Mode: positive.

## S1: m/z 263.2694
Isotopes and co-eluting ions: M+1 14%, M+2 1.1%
strong (>30%): 132.138 [C7H18NO+]
medium (5-30%): 98.976 133.142 146.154 [C8H20NO+]
weak (<5%): 160.045
Result: C14H35N2O2+; most likely C7H17NO as [2M+H]+. No structure assigned. Likely class: Organonitrogen compounds. Another ion of the same compound would help confirm this. (p = 0.72). Eluted at 9.1 min. Energy setting: 30.

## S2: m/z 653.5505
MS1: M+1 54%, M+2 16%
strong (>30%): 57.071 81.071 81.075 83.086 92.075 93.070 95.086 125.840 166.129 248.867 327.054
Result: Best ion formula, uncertain: C43H73O4+. This scan alone may not settle the call. Some main peaks are unassigned, so the spectrum may be mixed. Eluted at 9.1 min. Energy setting: 30.

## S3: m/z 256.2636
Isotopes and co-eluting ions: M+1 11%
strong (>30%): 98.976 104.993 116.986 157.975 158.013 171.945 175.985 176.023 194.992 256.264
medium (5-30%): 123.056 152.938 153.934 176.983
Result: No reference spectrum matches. No formula scored well. Eluted at 9.1 min. Energy setting: 30.

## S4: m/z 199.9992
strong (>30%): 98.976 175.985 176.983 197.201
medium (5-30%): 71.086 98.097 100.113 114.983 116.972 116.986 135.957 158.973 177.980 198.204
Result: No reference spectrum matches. No formula scored well. The spectrum may be mixed. Eluted at 9.2 min. Energy setting: 30.

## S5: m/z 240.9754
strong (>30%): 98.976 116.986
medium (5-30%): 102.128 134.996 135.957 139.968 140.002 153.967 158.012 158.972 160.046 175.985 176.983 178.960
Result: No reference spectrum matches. No formula scored well. The spectrum may be mixed. Eluted at 9.2 min. Energy setting: 30.

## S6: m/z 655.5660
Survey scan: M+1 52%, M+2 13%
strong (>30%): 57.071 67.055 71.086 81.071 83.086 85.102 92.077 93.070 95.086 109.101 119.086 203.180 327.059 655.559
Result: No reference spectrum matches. No formula scored well. Small ions: 119.086 C9H11+, 109.101 C8H13+, 95.086 C7H11+, 93.070 C7H9+, 85.102 C6H13+, 83.086 C6H11+, 81.071 C6H9+, 71.086 C5H11+, 67.055 C5H7+. Eluted at 9.3 min. Energy setting: 30.

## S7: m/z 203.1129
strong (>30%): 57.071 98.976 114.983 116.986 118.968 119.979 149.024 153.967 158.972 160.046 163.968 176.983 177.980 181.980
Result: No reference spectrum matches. No formula scored well. The spectrum may be mixed. Eluted at 9.1 min. Energy setting: 30.

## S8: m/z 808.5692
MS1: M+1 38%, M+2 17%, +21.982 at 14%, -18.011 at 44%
strong (>30%): 184.073 [C5H15NO4P+]
medium (5-30%): 86.097 [C5H12N+] 92.079 146.982 185.077 207.998
weak (<5%): 59.074 89.061 120.966 136.940 152.901 413.944 533.063 696.767
Result: [M+H]+ of C42H82NO11P; a weak lead is CCCCCCCCCCCCCCCC(=O)OCC(COP(=O)([O-])OCC[N+](C)(C)C)OC(=O)CCCCCCCC1OOC(CCCCCCCC)O1 or something close to it. Likely class: Glycerophospholipids. (p = 0.51). Eluted at 9.2 min. Energy setting: 30.

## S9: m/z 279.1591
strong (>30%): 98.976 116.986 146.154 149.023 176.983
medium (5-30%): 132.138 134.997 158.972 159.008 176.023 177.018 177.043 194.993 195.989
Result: The ion is C16H23O4+. Some main peaks are unassigned, so the spectrum may be mixed. The spectrum may be mixed. Eluted at 9.2 min. Energy setting: 30.

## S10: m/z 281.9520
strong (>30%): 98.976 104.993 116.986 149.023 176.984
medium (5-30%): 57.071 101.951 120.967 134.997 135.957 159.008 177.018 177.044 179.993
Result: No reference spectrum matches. No formula scored well. The spectrum may be mixed. Eluted at 9.2 min. Energy setting: 30.

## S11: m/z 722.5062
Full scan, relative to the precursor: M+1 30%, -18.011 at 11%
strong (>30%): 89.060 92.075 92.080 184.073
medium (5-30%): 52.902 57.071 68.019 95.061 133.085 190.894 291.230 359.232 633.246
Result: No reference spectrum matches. No formula scored well. Small ions: 95.061 C5H7N2+, 89.060 C4H9O2+. Eluted at 9.1 min. Energy setting: 30.

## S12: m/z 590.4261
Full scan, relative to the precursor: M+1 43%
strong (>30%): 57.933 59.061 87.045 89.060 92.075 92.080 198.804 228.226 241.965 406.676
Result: Best ion formula, uncertain: C31H60NO9+. This scan alone may not settle the call. Some main peaks are unassigned, so the spectrum may be mixed. Eluted at 9.1 min. Energy setting: 30.

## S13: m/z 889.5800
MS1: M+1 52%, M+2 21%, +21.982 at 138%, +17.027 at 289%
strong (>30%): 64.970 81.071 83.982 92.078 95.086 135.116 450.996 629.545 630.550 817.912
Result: C47H86O13P+; most likely C47H85O13P as [M+H]+. No structure assigned. Eluted at 9.2 min. Energy setting: 30.

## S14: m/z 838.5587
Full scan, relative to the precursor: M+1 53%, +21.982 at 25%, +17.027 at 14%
strong (>30%): 67.055 [C5H7+] 71.086 [C5H11+] 77.009 86.097 [C5H12N+] 95.086 [C7H11+] 121.101 [C9H13+] 130.080 146.982 184.073 [C5H15NO4P+] 653.546
Result: C46H81NO10P+; most likely C46H80NO10P as [M+H]+. No structure assigned. Likely class: Glycerophospholipids. (p = 0.87). Eluted at 9.2 min. Energy setting: 30.

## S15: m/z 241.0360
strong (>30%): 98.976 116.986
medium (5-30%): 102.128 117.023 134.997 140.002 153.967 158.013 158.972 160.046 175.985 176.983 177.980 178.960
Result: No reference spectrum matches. No formula scored well. The spectrum may be mixed. Eluted at 9.1 min. Energy setting: 30.

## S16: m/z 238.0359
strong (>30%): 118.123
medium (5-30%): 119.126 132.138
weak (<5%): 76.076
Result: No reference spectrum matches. No formula scored well. The spectrum may be mixed. Eluted at 9.1 min. Energy setting: 30.

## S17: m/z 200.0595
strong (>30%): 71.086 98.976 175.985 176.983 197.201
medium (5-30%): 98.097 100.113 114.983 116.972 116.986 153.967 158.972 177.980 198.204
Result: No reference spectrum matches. No formula scored well. Small ions: 71.086 C5H11+. The spectrum may be mixed. Eluted at 9.1 min. Energy setting: 30.

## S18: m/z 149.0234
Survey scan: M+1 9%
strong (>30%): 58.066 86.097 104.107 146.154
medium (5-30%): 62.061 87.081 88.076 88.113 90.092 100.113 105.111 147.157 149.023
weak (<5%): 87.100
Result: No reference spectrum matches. No formula scored well. Eluted at 9.1 min. Energy setting: 30.

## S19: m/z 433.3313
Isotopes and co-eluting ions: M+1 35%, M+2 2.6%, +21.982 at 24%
strong (>30%): 57.071 [C4H9+] 71.086 [C5H11+] 85.102 [C6H13+] 149.024 [C8H5O3+]
medium (5-30%): 58.065 59.061 63.985 104.993 186.997
Result: C27H45O4+; most likely C27H44O4 as [M+H]+. No structure assigned. Likely class: Benzene and substituted derivatives. (p = 0.90). Eluted at 9.1 min. Energy setting: 30.
Chance of each structure for C27H44O4 [M+H]+: CC(C)CCCCCCCOC(=O)c1ccccc1C(=O)OCCCCCCC(C)C, p=0.14; 2-O-decyl 1-O-nonyl benzene-1,2-dicarboxylate, CCCCCCCCCCOC(=O)c1ccccc1C(=O)OCCCCCCCCC, p=0.09; none of these, p=0.77

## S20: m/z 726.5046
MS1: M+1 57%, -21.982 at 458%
strong (>30%): 86.097 [C5H12N+] 146.982 [C2H5NaO4P+] 184.073
medium (5-30%): 63.035 78.012
Result: Best ion formula, uncertain: C38H74NNaO8P+. Likely class: Glycerophospholipids. This scan alone may not settle the call. (p = 0.75). Eluted at 9.2 min. Energy setting: 30.

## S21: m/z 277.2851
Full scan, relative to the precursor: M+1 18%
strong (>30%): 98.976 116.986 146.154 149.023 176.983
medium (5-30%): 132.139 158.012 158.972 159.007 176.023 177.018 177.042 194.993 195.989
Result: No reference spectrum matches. No formula scored well. Small ions: 146.154 C8H20NO+, 132.139 C7H18NO+. Eluted at 9.1 min. Energy setting: 30.

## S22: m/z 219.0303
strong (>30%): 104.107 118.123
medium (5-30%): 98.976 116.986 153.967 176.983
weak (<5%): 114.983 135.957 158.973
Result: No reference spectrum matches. No formula scored well. The spectrum may be mixed. Eluted at 9.1 min. Energy setting: 30.

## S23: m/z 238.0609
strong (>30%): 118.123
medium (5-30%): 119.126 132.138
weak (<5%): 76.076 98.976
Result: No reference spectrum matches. No formula scored well. The spectrum may be mixed. Eluted at 9.1 min. Energy setting: 30.

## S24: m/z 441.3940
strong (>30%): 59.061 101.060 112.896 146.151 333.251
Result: Best ion formula, uncertain: C27H53O4+. This scan alone may not settle the call. Some main peaks are unassigned, so the spectrum may be mixed. The spectrum may be mixed. Eluted at 9.2 min. Energy setting: 30.

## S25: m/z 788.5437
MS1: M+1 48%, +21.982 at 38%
strong (>30%): 184.074 [C5H15NO4P+]
medium (5-30%): 81.071 [C6H9+] 83.086 [C6H11+] 86.097 [C5H12N+] 92.077 95.086 [C7H11+] 603.534 604.539
weak (<5%): 57.071 [C4H9+] 97.102 [C7H13+] 109.102 135.118 [C10H15+] 185.078 605.552 [C39H73O4+]
Result: Likely the lipid PS 36:2 (C42H78NO10P, [M+H]+). (p = 0.81). Eluted at 9.2 min. Energy setting: 30.

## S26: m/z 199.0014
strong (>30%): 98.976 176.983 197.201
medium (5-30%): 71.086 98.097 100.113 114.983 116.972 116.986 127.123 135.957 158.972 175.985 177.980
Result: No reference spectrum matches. No formula scored well. The spectrum may be mixed. Eluted at 9.1 min. Energy setting: 30.

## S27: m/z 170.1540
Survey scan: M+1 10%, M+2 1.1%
strong (>30%): 71.086 [C5H11+ (C5H9NO lost)] 72.082 [C4H10N+ (C6H10O lost)] 86.097 [C5H12N+ (C5H8O lost)] 100.113 [C6H14N+ (C4H6O lost)] 111.092 123.117 [C9H15+ (CH5NO lost)] 141.127 [C9H17O+ (CH3N lost)] 170.154 [C10H20NO+ precursor]
medium (5-30%): 70.066 [C4H8N+] 83.086 [C6H11+ (C4H9NO lost)] 84.081 [C5H10N+ (C5H10O lost)] 98.097 [C6H12N+ (C4H8O lost)] 110.097 [C7H12N+ (C3H8O lost)] 142.131
Result: C10H20NO+; most likely C10H19NO as [M+H]+. No structure assigned. (p = 0.84). Eluted at 9.1 min. Energy setting: 30.

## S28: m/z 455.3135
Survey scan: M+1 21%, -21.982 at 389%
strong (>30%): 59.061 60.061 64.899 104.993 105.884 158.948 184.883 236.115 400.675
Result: The ion is C27H44NaO4+. Another ion of the same compound would help confirm this. Some main peaks are unassigned, so the spectrum may be mixed. Eluted at 9.1 min. Energy setting: 30.

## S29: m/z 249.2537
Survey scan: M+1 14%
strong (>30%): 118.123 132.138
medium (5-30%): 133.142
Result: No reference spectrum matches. No formula scored well. Small ions: 132.138 C7H18NO+, 118.123 C6H16NO+. Eluted at 9.1 min. Energy setting: 30.

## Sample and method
Organism: Homo sapiens
MS platform: Thermo Q Exactive Orbitrap
Sample: material: cultured cells; strain: mobilized peripheral blood CD34+ cells; chromatography: Reversed phase; ACQUITY UPLC HSS T3 (150 x 2.1mm,1.8um); group: mPB-CD34+
Title: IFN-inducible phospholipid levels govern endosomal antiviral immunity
